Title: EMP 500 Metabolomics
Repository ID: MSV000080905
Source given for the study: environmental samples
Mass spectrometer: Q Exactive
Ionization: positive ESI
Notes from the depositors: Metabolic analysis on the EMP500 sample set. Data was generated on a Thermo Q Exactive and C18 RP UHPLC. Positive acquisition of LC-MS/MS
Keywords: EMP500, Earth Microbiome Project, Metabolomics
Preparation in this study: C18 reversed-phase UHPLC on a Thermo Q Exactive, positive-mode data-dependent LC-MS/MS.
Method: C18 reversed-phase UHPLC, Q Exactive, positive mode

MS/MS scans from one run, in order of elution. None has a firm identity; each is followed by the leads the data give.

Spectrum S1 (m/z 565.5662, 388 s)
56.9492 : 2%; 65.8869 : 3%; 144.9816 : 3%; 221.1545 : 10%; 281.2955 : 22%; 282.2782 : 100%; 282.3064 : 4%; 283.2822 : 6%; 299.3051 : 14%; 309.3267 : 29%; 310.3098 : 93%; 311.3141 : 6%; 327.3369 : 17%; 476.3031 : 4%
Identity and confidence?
Likely N-[2-(hexadecanoylamino)ethyl]octadecanamide, CCCCCCCCCCCCCCCCCC(=O)NCCNC(=O)CCCCCCCCCCCCCCC or a close isomer (C36H72N2O2, [M+H]+). Class: Fatty Acyls.
Possible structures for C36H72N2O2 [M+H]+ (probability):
  0.73 N-[2-(hexadecanoylamino)ethyl]octadecanamide, CCCCCCCCCCCCCCCCCC(=O)NCCNC(=O)CCCCCCCCCCCCCCC
  0.27 not listed
Assigned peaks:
  221.1545 C14H21O2+
  281.2955 C18H37N2+
  282.2782 C18H36NO+
  299.3051 C18H39N2O+
  309.3267 C20H41N2+
  310.3098 C20H40NO+
  327.3369 C20H43N2O+

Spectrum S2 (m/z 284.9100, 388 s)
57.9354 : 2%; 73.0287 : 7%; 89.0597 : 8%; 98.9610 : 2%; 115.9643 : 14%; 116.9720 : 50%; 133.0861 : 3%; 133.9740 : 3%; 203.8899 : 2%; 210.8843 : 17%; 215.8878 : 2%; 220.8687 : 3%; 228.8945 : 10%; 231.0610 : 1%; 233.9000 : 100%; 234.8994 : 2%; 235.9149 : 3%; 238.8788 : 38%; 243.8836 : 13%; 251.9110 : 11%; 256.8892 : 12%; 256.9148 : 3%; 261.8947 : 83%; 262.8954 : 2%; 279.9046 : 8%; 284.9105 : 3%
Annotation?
Reads as inorganic or metal-containing ion.

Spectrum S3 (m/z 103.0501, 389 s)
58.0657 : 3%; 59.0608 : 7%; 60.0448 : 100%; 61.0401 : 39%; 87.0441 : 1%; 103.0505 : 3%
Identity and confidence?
Likely Acetylurea, CC(=O)NC(N)=O (C3H6N2O2, [M+H]+).
Possible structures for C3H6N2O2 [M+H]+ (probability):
  0.80 Acetylurea, CC(=O)NC(N)=O
  0.20 not listed
Assigned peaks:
  59.0608 C2H7N2+ loss of CO2
  60.0448 C2H6NO+ loss of HNCO
  103.0505 C3H7N2O2+ (precursor)

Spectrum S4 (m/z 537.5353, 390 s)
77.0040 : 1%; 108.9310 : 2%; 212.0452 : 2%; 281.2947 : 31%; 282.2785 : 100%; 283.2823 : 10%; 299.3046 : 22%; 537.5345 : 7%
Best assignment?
Tentatively N-[2-(hexadecanoylamino)ethyl]hexadecanamide, CCCCCCCCCCCCCCCC(=O)NCCNC(=O)CCCCCCCCCCCCCCC or a related isomer (C34H68N2O2, [M+H]+). Class: Fatty Acyls.
Possible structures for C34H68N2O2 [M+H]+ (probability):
  0.68 N-[2-(hexadecanoylamino)ethyl]hexadecanamide, CCCCCCCCCCCCCCCC(=O)NCCNC(=O)CCCCCCCCCCCCCCC
  0.32 not listed
Assigned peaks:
  281.2947 C18H37N2+
  282.2785 C18H36NO+
  299.3046 C18H39N2O+
  537.5345 C34H69N2O2+ (precursor)

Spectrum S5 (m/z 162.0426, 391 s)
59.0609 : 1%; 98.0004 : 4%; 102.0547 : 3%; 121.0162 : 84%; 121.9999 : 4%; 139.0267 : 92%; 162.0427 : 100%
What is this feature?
Reads as calcium adduct ion (CaC2H10N4O2+).

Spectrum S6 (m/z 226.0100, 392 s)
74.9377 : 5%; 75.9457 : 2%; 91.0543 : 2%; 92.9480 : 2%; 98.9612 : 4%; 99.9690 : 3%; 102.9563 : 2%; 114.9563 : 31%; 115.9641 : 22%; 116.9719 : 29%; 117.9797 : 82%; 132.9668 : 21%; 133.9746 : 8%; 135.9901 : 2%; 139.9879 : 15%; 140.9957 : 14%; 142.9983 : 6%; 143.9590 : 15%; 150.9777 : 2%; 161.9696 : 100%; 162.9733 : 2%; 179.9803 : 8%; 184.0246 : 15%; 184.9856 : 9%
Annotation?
Reads as inorganic or metal-containing ion.

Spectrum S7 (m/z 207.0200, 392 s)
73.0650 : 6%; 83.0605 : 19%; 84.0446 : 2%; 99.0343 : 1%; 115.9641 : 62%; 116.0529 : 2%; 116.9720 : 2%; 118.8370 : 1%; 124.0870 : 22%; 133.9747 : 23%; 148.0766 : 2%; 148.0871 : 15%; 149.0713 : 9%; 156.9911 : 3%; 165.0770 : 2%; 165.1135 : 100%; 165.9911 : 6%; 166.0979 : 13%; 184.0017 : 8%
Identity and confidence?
Formula: undetermined. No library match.

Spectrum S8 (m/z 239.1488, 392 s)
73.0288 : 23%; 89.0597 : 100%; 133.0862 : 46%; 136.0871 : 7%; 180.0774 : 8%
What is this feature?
Tentatively pentaethylene glycol, OCCOCCOCCOCCOCCO (C10H22O6, [M+H]+).
Possible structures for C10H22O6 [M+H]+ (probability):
  0.65 pentaethylene glycol, OCCOCCOCCOCCOCCO
  0.35 not listed
Assigned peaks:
  73.0288 C3H5O2+
  89.0597 C4H9O2+
  133.0862 C6H13O3+

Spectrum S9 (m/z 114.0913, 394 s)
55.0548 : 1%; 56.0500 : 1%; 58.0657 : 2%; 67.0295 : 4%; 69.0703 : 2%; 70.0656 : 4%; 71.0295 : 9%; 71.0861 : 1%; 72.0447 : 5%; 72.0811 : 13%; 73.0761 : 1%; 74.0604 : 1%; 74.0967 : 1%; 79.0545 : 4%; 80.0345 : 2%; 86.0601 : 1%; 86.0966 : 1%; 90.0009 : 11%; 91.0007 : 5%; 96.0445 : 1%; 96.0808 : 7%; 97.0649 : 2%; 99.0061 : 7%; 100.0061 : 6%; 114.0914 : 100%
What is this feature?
Likely formula C6H11NO ([M+H]+, ion C6H12NO+).

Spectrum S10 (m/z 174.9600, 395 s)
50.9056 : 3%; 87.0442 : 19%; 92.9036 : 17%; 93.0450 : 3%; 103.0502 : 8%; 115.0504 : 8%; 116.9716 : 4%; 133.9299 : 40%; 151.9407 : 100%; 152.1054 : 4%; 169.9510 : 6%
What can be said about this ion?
Reads as inorganic or metal-containing ion.

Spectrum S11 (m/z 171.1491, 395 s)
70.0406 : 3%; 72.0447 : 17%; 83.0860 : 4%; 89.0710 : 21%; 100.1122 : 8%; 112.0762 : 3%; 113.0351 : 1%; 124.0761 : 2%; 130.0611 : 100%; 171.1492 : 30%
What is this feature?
Likely formula C9H18N2O ([M+H]+, ion C9H19N2O+). Much of the strong signal is not assigned to this ion.

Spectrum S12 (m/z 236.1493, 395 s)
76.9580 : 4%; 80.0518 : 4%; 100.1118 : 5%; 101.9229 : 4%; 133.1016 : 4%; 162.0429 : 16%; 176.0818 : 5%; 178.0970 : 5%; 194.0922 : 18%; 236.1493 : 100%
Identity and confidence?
The ion is C10H22NO5+. Another ion of the same compound would help confirm this.

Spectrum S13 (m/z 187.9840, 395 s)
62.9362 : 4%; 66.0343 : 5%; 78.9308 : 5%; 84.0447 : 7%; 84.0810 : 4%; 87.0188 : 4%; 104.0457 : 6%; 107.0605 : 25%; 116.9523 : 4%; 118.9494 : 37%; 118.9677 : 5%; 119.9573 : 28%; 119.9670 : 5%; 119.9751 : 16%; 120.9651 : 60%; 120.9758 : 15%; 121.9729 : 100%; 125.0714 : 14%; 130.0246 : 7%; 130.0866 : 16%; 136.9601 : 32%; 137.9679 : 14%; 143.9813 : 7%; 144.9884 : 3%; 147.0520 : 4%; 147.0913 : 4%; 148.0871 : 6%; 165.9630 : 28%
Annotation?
Reads as inorganic or metal-containing ion.

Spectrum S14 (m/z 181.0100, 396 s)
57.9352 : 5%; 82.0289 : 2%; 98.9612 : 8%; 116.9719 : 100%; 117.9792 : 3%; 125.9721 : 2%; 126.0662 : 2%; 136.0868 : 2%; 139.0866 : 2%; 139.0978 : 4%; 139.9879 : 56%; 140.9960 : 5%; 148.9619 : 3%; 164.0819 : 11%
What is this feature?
Reads as inorganic or metal-containing ion. This scan alone may not settle the call.

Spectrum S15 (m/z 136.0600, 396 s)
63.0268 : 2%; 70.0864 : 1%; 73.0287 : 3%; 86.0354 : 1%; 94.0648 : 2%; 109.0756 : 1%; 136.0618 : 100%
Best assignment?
Ion formula probably C4H10NO4+. This scan alone may not settle the call.

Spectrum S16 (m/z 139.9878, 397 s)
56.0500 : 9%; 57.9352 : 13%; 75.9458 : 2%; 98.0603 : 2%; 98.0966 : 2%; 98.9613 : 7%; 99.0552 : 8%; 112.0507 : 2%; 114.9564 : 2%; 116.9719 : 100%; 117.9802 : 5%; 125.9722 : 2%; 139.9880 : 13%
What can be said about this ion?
Reads as inorganic or metal-containing ion. This scan alone may not settle the call.

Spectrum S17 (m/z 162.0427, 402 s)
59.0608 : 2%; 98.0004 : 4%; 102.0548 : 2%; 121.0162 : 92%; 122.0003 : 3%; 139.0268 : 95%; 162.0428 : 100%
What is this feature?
Reads as calcium adduct ion (CaC2H10N4O2+).

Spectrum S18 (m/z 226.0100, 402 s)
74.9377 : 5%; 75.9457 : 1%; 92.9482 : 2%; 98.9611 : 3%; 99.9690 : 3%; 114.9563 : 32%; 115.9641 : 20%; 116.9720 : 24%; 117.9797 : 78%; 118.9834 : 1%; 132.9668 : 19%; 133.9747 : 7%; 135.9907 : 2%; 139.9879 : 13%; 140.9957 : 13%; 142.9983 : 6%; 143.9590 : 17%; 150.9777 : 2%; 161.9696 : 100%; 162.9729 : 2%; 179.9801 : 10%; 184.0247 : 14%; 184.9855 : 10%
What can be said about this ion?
Reads as inorganic or metal-containing ion.

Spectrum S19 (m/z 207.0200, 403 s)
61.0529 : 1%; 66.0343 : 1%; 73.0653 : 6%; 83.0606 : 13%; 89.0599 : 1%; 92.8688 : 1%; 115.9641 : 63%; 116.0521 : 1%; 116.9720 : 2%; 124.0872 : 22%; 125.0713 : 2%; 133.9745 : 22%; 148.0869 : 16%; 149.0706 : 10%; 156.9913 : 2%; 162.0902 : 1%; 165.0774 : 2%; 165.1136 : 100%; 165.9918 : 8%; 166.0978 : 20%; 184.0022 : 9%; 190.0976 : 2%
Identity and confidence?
Formula: undetermined. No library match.
